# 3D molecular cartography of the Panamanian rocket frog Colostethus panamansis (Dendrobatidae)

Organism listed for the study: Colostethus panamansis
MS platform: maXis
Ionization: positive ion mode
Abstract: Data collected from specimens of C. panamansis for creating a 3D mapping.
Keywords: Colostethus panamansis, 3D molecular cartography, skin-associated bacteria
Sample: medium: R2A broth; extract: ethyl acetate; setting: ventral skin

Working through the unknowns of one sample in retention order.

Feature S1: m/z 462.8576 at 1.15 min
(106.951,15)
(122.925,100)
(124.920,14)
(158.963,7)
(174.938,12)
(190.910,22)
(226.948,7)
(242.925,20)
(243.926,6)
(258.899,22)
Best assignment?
Likely inorganic or metal-containing ion. Confidence 0.80.

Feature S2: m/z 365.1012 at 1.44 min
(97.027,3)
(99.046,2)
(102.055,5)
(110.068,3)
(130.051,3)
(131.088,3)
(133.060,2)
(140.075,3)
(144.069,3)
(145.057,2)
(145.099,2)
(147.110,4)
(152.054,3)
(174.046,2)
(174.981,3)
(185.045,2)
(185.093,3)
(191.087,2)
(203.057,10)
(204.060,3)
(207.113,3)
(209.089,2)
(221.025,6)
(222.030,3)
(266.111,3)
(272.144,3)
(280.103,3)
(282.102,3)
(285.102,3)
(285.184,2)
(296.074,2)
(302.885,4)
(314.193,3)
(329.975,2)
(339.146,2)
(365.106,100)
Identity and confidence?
Small ions: 102.055 C4H8NO2+, 99.046 C5H7O2+. Formula: undetermined. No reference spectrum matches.

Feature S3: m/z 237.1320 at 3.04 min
(95.063,14)
(96.050,7)
(109.937,5)
(110.071,100) = C5H8N3+
(111.075,10)
(120.078,6) = C3H10N3O2+
(124.038,31) = C6H6NO2+
(132.078,4) = C4H10N3O2+
(147.090,7) = C9H11N2+ (loss of C2H6N2O2)
(164.119,34)
(166.061,18) = C7H8N3O2+ (loss of C4H9N)
(167.005,6)
(176.011,8)
(176.116,5)
(191.123,5)
(192.110,4)
(201.068,6)
(207.126,8) = C10H15N4O+ (loss of CH2O)
(208.093,5)
(209.139,24) = C10H17N4O+ (loss of CO)
(210.139,9)
(219.123,4) = C11H15N4O+ (loss of H2O)
(220.108,16) = C11H14N3O2+ (loss of NH3)
(237.134,19) = C11H17N4O2+ precursor
Best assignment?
Ion C11H17N4O2+, likely [M+H]+ of C11H16N4O2; structure open. This scan alone may not settle the call. Confidence 0.71.

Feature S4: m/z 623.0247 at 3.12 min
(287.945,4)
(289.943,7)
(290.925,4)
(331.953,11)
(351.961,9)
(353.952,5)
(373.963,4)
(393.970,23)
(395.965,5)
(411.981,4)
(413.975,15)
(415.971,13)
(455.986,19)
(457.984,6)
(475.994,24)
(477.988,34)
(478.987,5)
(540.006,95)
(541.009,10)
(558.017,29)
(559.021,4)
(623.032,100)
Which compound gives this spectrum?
Likely inorganic or metal-containing ion. Confidence 0.80.

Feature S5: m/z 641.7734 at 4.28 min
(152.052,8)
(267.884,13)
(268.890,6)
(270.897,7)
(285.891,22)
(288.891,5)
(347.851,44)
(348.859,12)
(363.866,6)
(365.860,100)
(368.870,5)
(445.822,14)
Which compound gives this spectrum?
Likely inorganic or metal-containing ion. This scan alone may not settle the call. Confidence 0.78.

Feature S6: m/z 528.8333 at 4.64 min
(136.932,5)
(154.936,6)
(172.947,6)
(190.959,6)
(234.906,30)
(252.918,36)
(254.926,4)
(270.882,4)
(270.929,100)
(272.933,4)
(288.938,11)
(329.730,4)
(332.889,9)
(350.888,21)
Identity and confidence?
Likely inorganic or metal-containing ion. Confidence 0.80.

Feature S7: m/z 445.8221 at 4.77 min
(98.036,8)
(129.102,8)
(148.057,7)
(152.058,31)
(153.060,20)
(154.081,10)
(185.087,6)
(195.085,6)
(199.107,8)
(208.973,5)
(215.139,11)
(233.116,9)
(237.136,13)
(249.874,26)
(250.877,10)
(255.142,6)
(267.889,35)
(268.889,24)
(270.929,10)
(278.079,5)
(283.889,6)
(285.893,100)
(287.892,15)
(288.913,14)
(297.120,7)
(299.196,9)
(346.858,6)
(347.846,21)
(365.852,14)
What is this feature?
Neutral losses: HPO3 to 365.852, H3PO4 to 347.846. Formula: undetermined. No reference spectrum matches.

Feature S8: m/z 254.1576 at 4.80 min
(98.059,7) = C5H8NO+
(121.107,5)
(125.070,21)
(126.073,5)
(127.039,14)
(151.036,4)
(166.133,13) = C9H16N3+ (loss of C2H4N2O2)
(167.116,44)
(168.118,5)
(182.102,4) = C7H12N5O+ (loss of C4H8O)
(192.115,5) = C10H14N3O+ (loss of CH6N2O)
(194.128,61) = C10H16N3O+ (loss of CH4N2O)
(195.113,100) = C10H15N2O2+ (loss of CH5N3)
(196.118,13)
(197.117,5)
(206.101,4)
(208.126,4)
(211.079,4)
(220.111,5)
(236.943,4)
(237.137,4) = C11H17N4O2+ (loss of NH3)
Best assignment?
Tentatively Verpacamide A, NC(N)=NCCCC1NC(=O)C2CCCN2C1=O or a related isomer (C11H19N5O2, [M+H]+). Likely class: Carboxylic acids and derivatives. Confidence 0.50.
Chance of each structure for C11H19N5O2 [M+H]+: Verpacamide A, NC(N)=NCCCC1NC(=O)C2CCCN2C1=O: 37% | other: 63%

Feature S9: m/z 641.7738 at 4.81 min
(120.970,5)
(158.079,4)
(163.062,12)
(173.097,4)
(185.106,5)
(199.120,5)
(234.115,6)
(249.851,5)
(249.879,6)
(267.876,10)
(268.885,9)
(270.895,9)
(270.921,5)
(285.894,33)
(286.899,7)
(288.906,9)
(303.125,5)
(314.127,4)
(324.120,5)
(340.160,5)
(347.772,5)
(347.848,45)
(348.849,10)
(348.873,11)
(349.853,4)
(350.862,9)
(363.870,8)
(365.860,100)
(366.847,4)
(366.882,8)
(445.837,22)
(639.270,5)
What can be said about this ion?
Likely inorganic or metal-containing ion. This scan alone may not settle the call. Confidence 0.74.

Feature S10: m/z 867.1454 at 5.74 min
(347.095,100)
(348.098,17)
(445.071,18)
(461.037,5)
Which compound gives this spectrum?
Tentative composition C24H46NaO28P2+. Confidence 0.58.
Chance of each structure for C12H23O14P [2M+Na]+: maltose 1-phosphate, O=P(O)(O)OC1OC(CO)C(OC2OC(CO)C(O)C(O)C2O)C(O)C1O: 14% | O=P(O)(O)OC1OC(CO)C(O)C(O)C1OC1OC(CO)C(O)C(O)C1O: 8% | O=P(O)(O)OC1OC(COC2OC(CO)C(O)C(O)C2O)C(O)C(O)C1O: 4% | other: 74%

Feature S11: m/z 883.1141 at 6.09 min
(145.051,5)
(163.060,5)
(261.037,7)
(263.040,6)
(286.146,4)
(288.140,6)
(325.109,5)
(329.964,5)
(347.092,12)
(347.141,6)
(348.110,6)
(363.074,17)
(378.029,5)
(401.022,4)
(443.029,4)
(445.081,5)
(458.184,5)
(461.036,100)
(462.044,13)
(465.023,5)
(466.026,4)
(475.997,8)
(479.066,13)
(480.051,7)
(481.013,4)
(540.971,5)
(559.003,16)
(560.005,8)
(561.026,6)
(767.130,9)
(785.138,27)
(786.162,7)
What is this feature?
Neutral losses: H3PO4 to 785.138, C12H20O10 to 559.003. Formula: undetermined. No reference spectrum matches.

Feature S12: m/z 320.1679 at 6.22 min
(98.060,8) = C5H8NO+
(102.053,4)
(109.061,6) = C2H9N2O3+
(117.100,4)
(119.055,6)
(151.048,6)
(155.083,10) = C7H11N2O2+
(172.133,6) = C9H18NO2+
(173.087,5)
(188.103,5) = C7H14N3O3+
(216.101,18) = C13H14NO2+
(217.103,7)
(232.136,5)
(233.127,24) = C13H17N2O2+ (loss of C2H5N3O)
(234.134,23) = C11H16N5O+ (loss of C4H6O2)
(260.144,7)
(261.123,100) = C14H17N2O3+ (loss of CH5N3)
(262.127,25)
(276.152,6)
Best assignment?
Tentatively N=C(N)NCCCC1NC(=O)C(Cc2ccc(O)cc2)NC1=O or a related isomer (C15H21N5O3, [M+H]+). Confidence 0.65.
Chance of each structure for C15H21N5O3 [M+H]+: N=C(N)NCCCC1NC(=O)C(Cc2ccc(O)cc2)NC1=O: 65% | other: 35%

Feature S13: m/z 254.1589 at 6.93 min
(125.072,14) = C6H9N2O+
(167.118,16) = C9H15N2O+ (loss of C2H5N3O)
(172.953,4)
(188.085,4)
(195.112,100) = C10H15N2O2+ (loss of CH5N3)
(196.112,13)
Best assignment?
Tentative composition C11H20N5O2+. This scan alone may not settle the call. Confidence 0.58.
Chance of each structure for C11H19N5O2 [M+H]+: Verpacamide A, NC(N)=NCCCC1NC(=O)C2CCCN2C1=O: 32% | other: 68%

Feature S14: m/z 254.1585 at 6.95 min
(98.060,7) = C5H8NO+
(125.071,7) = C6H9N2O+
(166.134,5) = C9H16N3+ (loss of C2H4N2O2)
(167.116,30)
(195.112,100) = C10H15N2O2+ (loss of CH5N3)
(196.117,12)
Which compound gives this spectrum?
Ion C11H20N5O2+, likely [M+H]+ of C11H19N5O2; structure open. This scan alone may not settle the call. Confidence 0.73.
Chance of each structure for C11H19N5O2 [M+H]+: Verpacamide A, NC(N)=NCCCC1NC(=O)C2CCCN2C1=O: 47% | other: 53%

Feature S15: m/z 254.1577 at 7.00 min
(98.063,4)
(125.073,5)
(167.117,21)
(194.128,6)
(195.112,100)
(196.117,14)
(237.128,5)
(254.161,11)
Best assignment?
Candidate ion formulas, none certain: C10H24NO6+ (32% of fragment height). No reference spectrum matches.

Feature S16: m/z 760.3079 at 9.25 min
(116.076,13)
(136.062,19)
(159.099,10)
(189.088,11)
(203.101,55) = C8H15N2O4+
(213.088,100)
(229.152,31) = C11H21N2O3+
(230.114,10)
(242.107,11) = C5H16N5O6+
(243.124,11)
(244.130,18)
(245.116,12)
(274.135,11)
(278.119,13)
(279.132,14)
(284.125,34)
(292.117,11)
(348.070,14)
(368.141,12)
(390.205,10)
(419.190,18)
(435.226,11)
(443.229,21)
(486.211,19)
(487.188,26)
(488.187,18)
(518.211,14)
(518.258,99)
(519.267,26)
(520.276,15)
(558.215,14)
(559.213,13)
(571.240,11)
(622.014,12)
(753.798,12)
(757.393,19)
Annotation?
Tentative composition C34H46N7O13+. This scan alone may not settle the call. Confidence 0.63.
